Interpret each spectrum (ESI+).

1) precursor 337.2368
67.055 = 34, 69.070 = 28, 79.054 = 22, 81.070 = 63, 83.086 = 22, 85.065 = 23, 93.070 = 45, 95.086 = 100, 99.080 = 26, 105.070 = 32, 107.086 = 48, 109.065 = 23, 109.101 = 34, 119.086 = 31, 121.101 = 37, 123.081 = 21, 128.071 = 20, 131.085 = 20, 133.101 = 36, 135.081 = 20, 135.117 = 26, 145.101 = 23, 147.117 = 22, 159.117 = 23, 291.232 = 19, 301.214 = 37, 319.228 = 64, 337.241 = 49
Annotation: Composition C20H33O4+; not identified further. A better scan would help confirm this. (p = 0.98). Observed at 201 s.
Peaks:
- 337.241: precursor
- 319.228: C20H31O3+ loss of H2O
- 291.232: C19H31O2+ loss of CH2O2
- 159.117: C12H15+
- 147.117: C11H15+
- 145.101: C11H13+
- 135.117: C10H15+
- 135.081: C9H11O+
- 133.101: C10H13+
- 131.085: C10H11+
- 123.081: C8H11O+
- 119.086: C9H11+
- 109.101: C8H13+
- 109.065: C7H9O+
- 107.086: C8H11+
- 105.070: C8H9+
- 99.080: C6H11O+
- 95.086: C7H11+
- 93.070: C7H9+
- 85.065: C5H9O+
- 83.086: C6H11+
- 81.070: C6H9+
- 79.054: C6H7+
- 69.070: C5H9+
- 67.055: C5H7+

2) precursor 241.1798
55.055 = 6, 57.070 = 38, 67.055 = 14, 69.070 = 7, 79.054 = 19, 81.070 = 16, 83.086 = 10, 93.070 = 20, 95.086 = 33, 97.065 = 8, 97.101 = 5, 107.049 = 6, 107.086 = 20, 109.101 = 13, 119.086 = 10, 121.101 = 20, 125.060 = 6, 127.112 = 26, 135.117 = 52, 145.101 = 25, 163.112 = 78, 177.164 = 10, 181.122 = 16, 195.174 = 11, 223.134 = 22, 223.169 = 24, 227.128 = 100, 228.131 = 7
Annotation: Composition C14H25O3+; not identified further. (p = 1.00). Observed at 204 s.
Peaks:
- 223.169: C14H23O2+ loss of H2O
- 195.174: C13H23O+ loss of CH2O2
- 181.122: C11H17O2+ loss of C3H8O
- 177.164: C13H21+ loss of CH2O2 + H2O
- 163.112: C11H15O+ loss of C3H10O2
- 145.101: C11H13+ loss of C3H12O3
- 135.117: C10H15+
- 127.112: C8H15O+
- 125.060: C7H9O2+
- 119.086: C9H11+
- 109.101: C8H13+
- 107.086: C8H11+
- 107.049: C7H7O+
- 97.101: C7H13+
- 97.065: C6H9O+
- 95.086: C7H11+
- 93.070: C7H9+
- 83.086: C6H11+
- 81.070: C6H9+
- 79.054: C6H7+
- 69.070: C5H9+
- 67.055: C5H7+
- 57.070: C4H9+
- 55.055: C4H7+

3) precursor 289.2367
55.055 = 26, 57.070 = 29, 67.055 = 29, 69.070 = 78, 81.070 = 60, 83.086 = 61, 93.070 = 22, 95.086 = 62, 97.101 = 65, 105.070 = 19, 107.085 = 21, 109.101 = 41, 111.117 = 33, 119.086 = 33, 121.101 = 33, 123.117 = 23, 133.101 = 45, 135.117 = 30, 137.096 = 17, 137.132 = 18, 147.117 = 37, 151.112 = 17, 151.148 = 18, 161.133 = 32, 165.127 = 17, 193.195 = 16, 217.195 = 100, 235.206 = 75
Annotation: C16H33O4+; most likely C16H32O4 as [M+H]+. No structure assigned. Likely class: Fatty Acyls. (p = 1.00). Observed at 210 s.
Peaks:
- 235.206: C16H27O+ loss of 3 H2O
- 217.195: C16H25+ loss of H8O4
- 193.195: C14H25+ loss of C2H8O4
- 151.148: C11H19+
- 151.112: C10H15O+
- 147.117: C11H15+
- 137.132: C10H17+
- 137.096: C9H13O+
- 135.117: C10H15+
- 133.101: C10H13+
- 123.117: C9H15+
- 119.086: C9H11+
- 111.117: C8H15+
- 109.101: C8H13+
- 107.085: C8H11+
- 105.070: C8H9+
- 97.101: C7H13+
- 95.086: C7H11+
- 93.070: C7H9+
- 83.086: C6H11+
- 81.070: C6H9+
- 69.070: C5H9+
- 67.055: C5H7+
- 57.070: C4H9+
- 55.055: C4H7+
Candidates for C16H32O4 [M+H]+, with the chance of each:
- 13% 10,16-dihydroxyhexadecanoic acid, O=C(O)CCCCCCCCC(O)CCCCCCO
- 5% 9,16-dihydroxy-palmitic acid, O=C(O)CCCCCCCC(O)CCCCCCCO
- 3% 11,16-dihydroxyhexadecanoic acid, O=C(O)CCCCCCCCCC(O)CCCCCO
- 79% none of these

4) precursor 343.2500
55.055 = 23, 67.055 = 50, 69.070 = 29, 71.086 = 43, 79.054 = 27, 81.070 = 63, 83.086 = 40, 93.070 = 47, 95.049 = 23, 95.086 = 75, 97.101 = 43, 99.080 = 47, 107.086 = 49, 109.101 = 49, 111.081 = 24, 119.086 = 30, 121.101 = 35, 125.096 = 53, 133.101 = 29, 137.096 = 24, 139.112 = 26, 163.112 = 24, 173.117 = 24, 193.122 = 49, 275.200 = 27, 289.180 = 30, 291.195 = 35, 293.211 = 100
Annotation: Low-mass fragments fit 173.117 C9H17O3+, 139.112 C9H15O+, 137.096 C9H13O+, 133.101 C10H13+, 125.096 C8H13O+, 119.086 C9H11+, 111.081 C7H11O+, 109.101 C8H13+, 107.086 C8H11+, 99.080 C6H11O+, 97.101 C7H13+, 95.086 C7H11+, 95.049 C6H7O+, 93.070 C7H9+, 83.086 C6H11+, 81.070 C6H9+, 79.054 C6H7+, 71.086 C5H11+, 69.070 C5H9+, 67.055 C5H7+, 55.055 C4H7+. No confident formula. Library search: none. Observed at 211 s.

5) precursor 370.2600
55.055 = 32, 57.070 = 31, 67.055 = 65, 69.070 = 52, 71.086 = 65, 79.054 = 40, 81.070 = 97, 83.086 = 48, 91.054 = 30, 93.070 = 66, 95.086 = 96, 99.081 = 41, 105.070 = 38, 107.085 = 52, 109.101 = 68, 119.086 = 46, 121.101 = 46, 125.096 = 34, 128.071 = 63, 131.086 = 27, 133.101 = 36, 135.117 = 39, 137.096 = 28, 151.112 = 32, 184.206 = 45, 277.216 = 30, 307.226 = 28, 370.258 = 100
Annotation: Composition C20H36NO5+; not identified further. A better scan would help confirm this. (p = 0.95). Observed at 213 s.
Peaks:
- 370.258: precursor
- 307.226: C19H31O3+ loss of CH5NO2
- 277.216: C18H29O2+ loss of C2H7NO3
- 184.206: C12H26N+
- 151.112: C10H15O+
- 137.096: C9H13O+
- 135.117: C10H15+
- 133.101: C10H13+
- 131.086: C10H11+
- 125.096: C8H13O+
- 119.086: C9H11+
- 109.101: C8H13+
- 107.085: C8H11+
- 105.070: C8H9+
- 99.081: C6H11O+
- 95.086: C7H11+
- 93.070: C7H9+
- 91.054: C7H7+
- 83.086: C6H11+
- 81.070: C6H9+
- 79.054: C6H7+
- 71.086: C5H11+
- 69.070: C5H9+
- 67.055: C5H7+
- 57.070: C4H9+
- 55.055: C4H7+

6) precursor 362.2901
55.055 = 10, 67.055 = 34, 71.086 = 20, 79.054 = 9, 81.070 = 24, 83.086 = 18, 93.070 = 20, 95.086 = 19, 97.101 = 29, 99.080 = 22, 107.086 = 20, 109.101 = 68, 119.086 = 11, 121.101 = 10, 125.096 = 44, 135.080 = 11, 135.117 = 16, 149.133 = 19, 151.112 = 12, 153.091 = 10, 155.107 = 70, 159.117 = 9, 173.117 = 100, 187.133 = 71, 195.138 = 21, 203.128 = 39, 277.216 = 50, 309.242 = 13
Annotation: C19H40NO5+; most likely C19H36O5 as [M+NH4]+. No structure assigned. Likely class: Fatty Acyls. (p = 0.98). Observed at 215 s.
Peaks:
- 309.242: C19H33O3+ loss of 2 H2O + NH3
- 277.216: C18H29O2+ loss of CH11NO3
- 203.128: C10H19O4+
- 195.138: C12H19O2+
- 187.133: C10H19O3+
- 173.117: C9H17O3+
- 159.117: C12H15+
- 155.107: C9H15O2+
- 153.091: C9H13O2+
- 151.112: C10H15O+
- 149.133: C11H17+
- 135.117: C10H15+
- 135.080: C9H11O+
- 125.096: C8H13O+
- 119.086: C9H11+
- 109.101: C8H13+
- 107.086: C8H11+
- 99.080: C6H11O+
- 97.101: C7H13+
- 95.086: C7H11+
- 93.070: C7H9+
- 83.086: C6H11+
- 81.070: C6H9+
- 79.054: C6H7+
- 71.086: C5H11+
- 67.055: C5H7+
- 55.055: C4H7+

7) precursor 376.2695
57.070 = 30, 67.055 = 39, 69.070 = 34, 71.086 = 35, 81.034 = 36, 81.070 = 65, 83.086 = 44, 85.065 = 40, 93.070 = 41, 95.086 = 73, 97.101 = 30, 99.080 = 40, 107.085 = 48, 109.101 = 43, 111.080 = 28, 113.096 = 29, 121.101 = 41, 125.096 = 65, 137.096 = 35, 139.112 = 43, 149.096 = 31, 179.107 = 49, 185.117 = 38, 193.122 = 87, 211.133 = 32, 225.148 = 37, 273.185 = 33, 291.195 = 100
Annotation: Tentative composition C19H38NO6+. Another ion of the same compound would help confirm this. (p = 0.86). Observed at 217 s.
Peaks:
- 291.195: C18H27O3+ loss of CH11NO3
- 273.185: C18H25O2+
- 193.122: C12H17O2+
- 185.117: C10H17O3+
- 179.107: C11H15O2+
- 149.096: C10H13O+
- 139.112: C9H15O+
- 137.096: C9H13O+
- 125.096: C8H13O+
- 113.096: C7H13O+
- 111.080: C7H11O+
- 109.101: C8H13+
- 107.085: C8H11+
- 99.080: C6H11O+
- 97.101: C7H13+
- 95.086: C7H11+
- 93.070: C7H9+
- 85.065: C5H9O+
- 83.086: C6H11+
- 81.070: C6H9+
- 81.034: C5H5O+
- 71.086: C5H11+
- 69.070: C5H9+
- 67.055: C5H7+
- 57.070: C4H9+

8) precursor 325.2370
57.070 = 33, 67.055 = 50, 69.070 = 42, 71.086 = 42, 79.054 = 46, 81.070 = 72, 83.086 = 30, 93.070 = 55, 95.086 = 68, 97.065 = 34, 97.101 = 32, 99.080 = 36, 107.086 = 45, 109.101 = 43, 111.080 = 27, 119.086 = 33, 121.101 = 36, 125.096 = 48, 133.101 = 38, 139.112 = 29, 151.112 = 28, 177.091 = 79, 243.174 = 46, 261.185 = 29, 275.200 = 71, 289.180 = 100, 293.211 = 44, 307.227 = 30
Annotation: Composition C19H33O4+; not identified further. (p = 1.00). Observed at 217 s.
Peaks:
- 307.227: C19H31O3+ loss of H2O
- 293.211: C18H29O3+ loss of CH4O
- 275.200: C18H27O2+ loss of CH6O2
- 261.185: C17H25O2+ loss of C2H8O2
- 243.174: C17H23O+ loss of C2H10O3
- 177.091: C11H13O2+
- 151.112: C10H15O+
- 139.112: C9H15O+
- 133.101: C10H13+
- 125.096: C8H13O+
- 119.086: C9H11+
- 111.080: C7H11O+
- 109.101: C8H13+
- 107.086: C8H11+
- 99.080: C6H11O+
- 97.101: C7H13+
- 97.065: C6H9O+
- 95.086: C7H11+
- 93.070: C7H9+
- 83.086: C6H11+
- 81.070: C6H9+
- 79.054: C6H7+
- 71.086: C5H11+
- 69.070: C5H9+
- 67.055: C5H7+
- 57.070: C4H9+

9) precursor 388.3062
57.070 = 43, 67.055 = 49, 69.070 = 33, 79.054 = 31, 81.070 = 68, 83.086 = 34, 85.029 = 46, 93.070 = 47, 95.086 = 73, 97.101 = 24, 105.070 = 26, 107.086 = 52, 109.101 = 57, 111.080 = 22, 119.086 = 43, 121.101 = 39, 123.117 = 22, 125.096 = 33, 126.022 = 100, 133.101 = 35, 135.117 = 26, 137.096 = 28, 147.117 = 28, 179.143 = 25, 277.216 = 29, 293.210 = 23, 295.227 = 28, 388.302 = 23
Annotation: C21H42NO5+; most likely C21H38O5 as [M+NH4]+. No structure assigned. (p = 0.84). Observed at 221 s.
Peaks:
- 388.302: precursor
- 295.227: C18H31O3+ loss of C3H11NO2
- 293.210: C18H29O3+ loss of C3H13NO2
- 277.216: C18H29O2+
- 179.143: C12H19O+
- 147.117: C11H15+
- 137.096: C9H13O+
- 135.117: C10H15+
- 133.101: C10H13+
- 125.096: C8H13O+
- 123.117: C9H15+
- 119.086: C9H11+
- 111.080: C7H11O+
- 109.101: C8H13+
- 107.086: C8H11+
- 105.070: C8H9+
- 97.101: C7H13+
- 95.086: C7H11+
- 93.070: C7H9+
- 85.029: C4H5O2+
- 83.086: C6H11+
- 81.070: C6H9+
- 79.054: C6H7+
- 69.070: C5H9+
- 67.055: C5H7+
- 57.070: C4H9+

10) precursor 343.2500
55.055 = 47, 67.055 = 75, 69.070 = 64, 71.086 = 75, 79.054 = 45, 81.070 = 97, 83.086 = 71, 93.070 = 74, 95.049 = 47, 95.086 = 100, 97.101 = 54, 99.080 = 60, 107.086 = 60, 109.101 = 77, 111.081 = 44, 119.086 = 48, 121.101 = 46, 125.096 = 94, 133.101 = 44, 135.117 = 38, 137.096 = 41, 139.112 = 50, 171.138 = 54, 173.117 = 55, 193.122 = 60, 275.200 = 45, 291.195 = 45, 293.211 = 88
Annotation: Tentative composition C19H35O5+. (p = 0.50). Observed at 222 s.
Peaks:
- 293.211: C18H29O3+ loss of CH6O2
- 291.195: C18H27O3+ loss of CH8O2
- 275.200: C18H27O2+ loss of CH8O3
- 173.117: C9H17O3+
- 171.138: C10H19O2+
- 139.112: C9H15O+
- 137.096: C9H13O+
- 135.117: C10H15+
- 133.101: C10H13+
- 125.096: C8H13O+
- 119.086: C9H11+
- 111.081: C7H11O+
- 109.101: C8H13+
- 107.086: C8H11+
- 99.080: C6H11O+
- 97.101: C7H13+
- 95.086: C7H11+
- 95.049: C6H7O+
- 93.070: C7H9+
- 83.086: C6H11+
- 81.070: C6H9+
- 79.054: C6H7+
- 71.086: C5H11+
- 69.070: C5H9+
- 67.055: C5H7+
- 55.055: C4H7+

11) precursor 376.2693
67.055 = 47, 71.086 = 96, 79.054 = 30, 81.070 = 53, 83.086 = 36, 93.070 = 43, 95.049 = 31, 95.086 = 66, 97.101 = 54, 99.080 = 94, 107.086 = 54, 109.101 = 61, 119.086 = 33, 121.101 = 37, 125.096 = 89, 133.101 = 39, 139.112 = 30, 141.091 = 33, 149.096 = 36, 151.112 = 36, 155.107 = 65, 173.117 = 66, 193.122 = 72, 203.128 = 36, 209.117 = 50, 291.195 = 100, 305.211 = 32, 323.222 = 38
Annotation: C19H38NO6+; most likely C19H34O6 as [M+NH4]+. No structure assigned. A better scan would help confirm this. (p = 0.84). Observed at 227 s.
Peaks:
- 323.222: C19H31O4+ loss of 2 H2O + NH3
- 305.211: C19H29O3+ loss of H9NO3
- 291.195: C18H27O3+ loss of CH11NO3
- 203.128: C10H19O4+
- 193.122: C12H17O2+
- 173.117: C9H17O3+
- 155.107: C9H15O2+
- 151.112: C10H15O+
- 149.096: C10H13O+
- 141.091: C8H13O2+
- 139.112: C9H15O+
- 133.101: C10H13+
- 125.096: C8H13O+
- 119.086: C9H11+
- 109.101: C8H13+
- 107.086: C8H11+
- 99.080: C6H11O+
- 97.101: C7H13+
- 95.086: C7H11+
- 95.049: C6H7O+
- 93.070: C7H9+
- 83.086: C6H11+
- 81.070: C6H9+
- 79.054: C6H7+
- 71.086: C5H11+
- 67.055: C5H7+

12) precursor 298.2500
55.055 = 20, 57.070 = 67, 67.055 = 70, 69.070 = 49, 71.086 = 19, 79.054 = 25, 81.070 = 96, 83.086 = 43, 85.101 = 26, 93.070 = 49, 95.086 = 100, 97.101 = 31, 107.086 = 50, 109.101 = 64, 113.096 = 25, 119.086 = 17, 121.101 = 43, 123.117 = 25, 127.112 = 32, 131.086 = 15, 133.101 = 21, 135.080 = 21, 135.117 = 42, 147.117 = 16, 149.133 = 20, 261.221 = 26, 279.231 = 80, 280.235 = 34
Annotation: Tentative composition C19H33NNa+. Another ion of the same compound would help confirm this. (p = 0.82). Observed at 232 s.
Peaks:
- 149.133: C11H17+
- 147.117: C11H15+
- 135.117: C10H15+
- 133.101: C10H13+
- 131.086: C10H11+
- 123.117: C9H15+
- 119.086: C9H11+
- 109.101: C8H13+
- 107.086: C8H11+
- 97.101: C7H13+
- 95.086: C7H11+
- 93.070: C7H9+
- 85.101: C6H13+
- 83.086: C6H11+
- 81.070: C6H9+
- 79.054: C6H7+
- 71.086: C5H11+
- 69.070: C5H9+
- 67.055: C5H7+
- 57.070: C4H9+
- 55.055: C4H7+

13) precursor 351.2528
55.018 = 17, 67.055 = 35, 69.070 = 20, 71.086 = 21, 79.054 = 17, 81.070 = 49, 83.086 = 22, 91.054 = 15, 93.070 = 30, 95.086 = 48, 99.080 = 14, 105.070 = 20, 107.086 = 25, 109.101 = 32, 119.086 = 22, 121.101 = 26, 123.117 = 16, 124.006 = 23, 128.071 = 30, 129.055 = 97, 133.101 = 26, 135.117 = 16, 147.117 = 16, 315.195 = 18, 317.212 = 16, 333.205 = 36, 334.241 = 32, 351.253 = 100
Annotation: C21H35O4+; most likely C21H34O4 as [M+H]+. No structure assigned. (p = 0.82). Observed at 235 s.
Peaks:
- 351.253: precursor
- 317.212: C20H29O3+ loss of CH6O
- 147.117: C11H15+
- 135.117: C10H15+
- 133.101: C10H13+
- 129.055: C6H9O3+
- 123.117: C9H15+
- 119.086: C9H11+
- 109.101: C8H13+
- 107.086: C8H11+
- 105.070: C8H9+
- 99.080: C6H11O+
- 95.086: C7H11+
- 93.070: C7H9+
- 91.054: C7H7+
- 83.086: C6H11+
- 81.070: C6H9+
- 79.054: C6H7+
- 71.086: C5H11+
- 69.070: C5H9+
- 67.055: C5H7+
- 55.018: C3H3O+

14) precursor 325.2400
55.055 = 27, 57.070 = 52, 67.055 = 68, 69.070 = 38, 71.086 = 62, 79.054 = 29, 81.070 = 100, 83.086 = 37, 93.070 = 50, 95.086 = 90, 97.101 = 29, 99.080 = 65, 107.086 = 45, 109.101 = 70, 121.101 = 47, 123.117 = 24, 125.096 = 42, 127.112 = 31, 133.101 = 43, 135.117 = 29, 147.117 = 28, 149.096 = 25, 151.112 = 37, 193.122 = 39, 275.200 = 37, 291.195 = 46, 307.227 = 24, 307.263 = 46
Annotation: Low-mass fragments fit 147.117 C11H15+, 135.117 C10H15+, 133.101 C10H13+, 125.096 C8H13O+, 123.117 C9H15+, 109.101 C8H13+, 107.086 C8H11+, 99.080 C6H11O+, 97.101 C7H13+, 95.086 C7H11+, 93.070 C7H9+, 83.086 C6H11+, 81.070 C6H9+, 79.054 C6H7+, 71.086 C5H11+, 69.070 C5H9+, 67.055 C5H7+, 57.070 C4H9+, 55.055 C4H7+. No confident formula. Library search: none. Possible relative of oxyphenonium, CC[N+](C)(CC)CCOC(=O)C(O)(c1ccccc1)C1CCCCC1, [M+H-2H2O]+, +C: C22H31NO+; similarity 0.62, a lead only. Observed at 239 s.

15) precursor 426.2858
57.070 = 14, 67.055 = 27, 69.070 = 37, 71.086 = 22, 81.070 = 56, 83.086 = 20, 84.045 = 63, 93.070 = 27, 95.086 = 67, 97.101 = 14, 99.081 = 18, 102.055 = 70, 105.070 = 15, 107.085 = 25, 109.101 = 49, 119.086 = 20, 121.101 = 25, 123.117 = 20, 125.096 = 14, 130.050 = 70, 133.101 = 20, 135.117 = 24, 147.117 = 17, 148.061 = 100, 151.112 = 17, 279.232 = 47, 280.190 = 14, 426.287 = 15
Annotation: C23H40NO6+; most likely C23H39NO6 as [M+H]+. No structure assigned. Likely class: Carboxylic acids and derivatives. A better scan would help confirm this. (p = 0.77). Observed at 240 s.
Peaks:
- 426.287: precursor
- 280.190: C16H26NO3+
- 279.232: C18H31O2+
- 151.112: C10H15O+
- 148.061: C5H10NO4+
- 147.117: C11H15+
- 135.117: C10H15+
- 133.101: C10H13+
- 130.050: C5H8NO3+
- 125.096: C8H13O+
- 123.117: C9H15+
- 119.086: C9H11+
- 109.101: C8H13+
- 107.085: C8H11+
- 105.070: C8H9+
- 102.055: C4H8NO2+
- 99.081: C6H11O+
- 97.101: C7H13+
- 95.086: C7H11+
- 93.070: C7H9+
- 84.045: C4H6NO+
- 83.086: C6H11+
- 81.070: C6H9+
- 71.086: C5H11+
- 69.070: C5H9+
- 67.055: C5H7+
- 57.070: C4H9+

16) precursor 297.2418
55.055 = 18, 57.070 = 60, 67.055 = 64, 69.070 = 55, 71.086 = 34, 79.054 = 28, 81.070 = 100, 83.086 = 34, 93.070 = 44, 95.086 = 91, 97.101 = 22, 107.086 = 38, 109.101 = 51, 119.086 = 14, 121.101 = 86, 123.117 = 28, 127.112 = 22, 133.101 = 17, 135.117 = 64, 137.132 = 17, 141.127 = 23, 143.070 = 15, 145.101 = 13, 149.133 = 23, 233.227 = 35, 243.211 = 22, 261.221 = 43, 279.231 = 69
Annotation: A weak lead: FA 18:1;O2, C18H34O4, [M+H-H2O]+. (p = 0.54). Observed at 247 s.
Peaks:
- 279.231: C18H31O2+ loss of H2O
- 261.221: C18H29O+ loss of 2 H2O
- 243.211: C18H27+ loss of 3 H2O
- 233.227: C17H29+ loss of CH2O2 + H2O
- 149.133: C11H17+
- 145.101: C11H13+
- 143.070: C7H11O3+
- 141.127: C9H17O+
- 137.132: C10H17+
- 135.117: C10H15+
- 133.101: C10H13+
- 127.112: C8H15O+
- 123.117: C9H15+
- 119.086: C9H11+
- 109.101: C8H13+
- 107.086: C8H11+
- 97.101: C7H13+
- 95.086: C7H11+
- 93.070: C7H9+
- 83.086: C6H11+
- 81.070: C6H9+
- 79.054: C6H7+
- 71.086: C5H11+
- 69.070: C5H9+
- 67.055: C5H7+
- 57.070: C4H9+
- 55.055: C4H7+

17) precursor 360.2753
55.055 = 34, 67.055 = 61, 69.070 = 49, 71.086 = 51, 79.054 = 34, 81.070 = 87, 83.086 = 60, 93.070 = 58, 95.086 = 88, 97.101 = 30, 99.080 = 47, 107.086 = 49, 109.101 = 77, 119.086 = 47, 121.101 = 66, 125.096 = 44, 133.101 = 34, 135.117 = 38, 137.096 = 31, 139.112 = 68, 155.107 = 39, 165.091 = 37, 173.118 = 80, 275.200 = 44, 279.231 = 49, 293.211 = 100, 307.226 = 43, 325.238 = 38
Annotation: A weak lead: FA 18:2;O3 methyl ester, C19H34O5, [M+NH4]+. (p = 0.51). Observed at 247 s.
Peaks:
- 325.238: C19H33O4+ loss of H2O + NH3
- 307.226: C19H31O3+ loss of 2 H2O + NH3
- 293.211: C18H29O3+ loss of CH9NO2
- 279.231: C18H31O2+ loss of CH7NO3
- 275.200: C18H27O2+ loss of CH11NO3
- 173.118: C9H17O3+
- 165.091: C10H13O2+
- 155.107: C9H15O2+
- 139.112: C9H15O+
- 137.096: C9H13O+
- 135.117: C10H15+
- 133.101: C10H13+
- 125.096: C8H13O+
- 119.086: C9H11+
- 109.101: C8H13+
- 107.086: C8H11+
- 99.080: C6H11O+
- 97.101: C7H13+
- 95.086: C7H11+
- 93.070: C7H9+
- 83.086: C6H11+
- 81.070: C6H9+
- 79.054: C6H7+
- 71.086: C5H11+
- 69.070: C5H9+
- 67.055: C5H7+
- 55.055: C4H7+

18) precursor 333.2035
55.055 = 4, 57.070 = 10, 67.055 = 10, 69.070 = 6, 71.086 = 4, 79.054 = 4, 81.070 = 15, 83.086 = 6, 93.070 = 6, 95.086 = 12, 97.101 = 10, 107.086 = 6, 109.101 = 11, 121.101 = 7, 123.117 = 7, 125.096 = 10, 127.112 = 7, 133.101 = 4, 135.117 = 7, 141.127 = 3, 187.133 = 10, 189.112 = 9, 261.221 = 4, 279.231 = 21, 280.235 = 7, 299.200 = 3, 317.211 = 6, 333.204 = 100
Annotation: Tentative composition C18H30NaO4+. (p = 0.56). Observed at 247 s.
Peaks:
- 333.204: precursor
- 189.112: C9H17O4+
- 187.133: C10H19O3+
- 141.127: C9H17O+
- 135.117: C10H15+
- 133.101: C10H13+
- 127.112: C8H15O+
- 125.096: C8H13O+
- 123.117: C9H15+
- 109.101: C8H13+
- 107.086: C8H11+
- 97.101: C7H13+
- 95.086: C7H11+
- 93.070: C7H9+
- 83.086: C6H11+
- 81.070: C6H9+
- 79.054: C6H7+
- 71.086: C5H11+
- 69.070: C5H9+
- 67.055: C5H7+
- 57.070: C4H9+
- 55.055: C4H7+

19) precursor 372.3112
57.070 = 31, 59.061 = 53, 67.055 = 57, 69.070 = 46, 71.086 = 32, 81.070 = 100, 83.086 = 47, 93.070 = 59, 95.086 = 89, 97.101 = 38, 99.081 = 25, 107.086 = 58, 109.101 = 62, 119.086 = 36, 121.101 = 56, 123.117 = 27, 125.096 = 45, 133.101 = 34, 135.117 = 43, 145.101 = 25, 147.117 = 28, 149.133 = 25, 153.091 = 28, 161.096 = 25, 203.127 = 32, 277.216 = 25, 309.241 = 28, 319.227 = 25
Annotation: C21H42NO4+; most likely C21H38O4 as [M+NH4]+. No structure assigned. (p = 0.79). Observed at 248 s.
Peaks:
- 277.216: C18H29O2+ loss of C3H13NO2
- 203.127: C10H19O4+
- 161.096: C11H13O+
- 153.091: C9H13O2+
- 149.133: C11H17+
- 147.117: C11H15+
- 145.101: C11H13+
- 135.117: C10H15+
- 133.101: C10H13+
- 125.096: C8H13O+
- 123.117: C9H15+
- 119.086: C9H11+
- 109.101: C8H13+
- 107.086: C8H11+
- 99.081: C6H11O+
- 97.101: C7H13+
- 95.086: C7H11+
- 93.070: C7H9+
- 83.086: C6H11+
- 81.070: C6H9+
- 71.086: C5H11+
- 69.070: C5H9+
- 67.055: C5H7+
- 57.070: C4H9+

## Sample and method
Source given for the study: environmental samples
Acquired on: Q Exactive
Preparation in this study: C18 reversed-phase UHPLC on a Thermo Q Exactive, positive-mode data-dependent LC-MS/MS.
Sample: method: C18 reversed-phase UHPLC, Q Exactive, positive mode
Title: EMP 500 Metabolomics
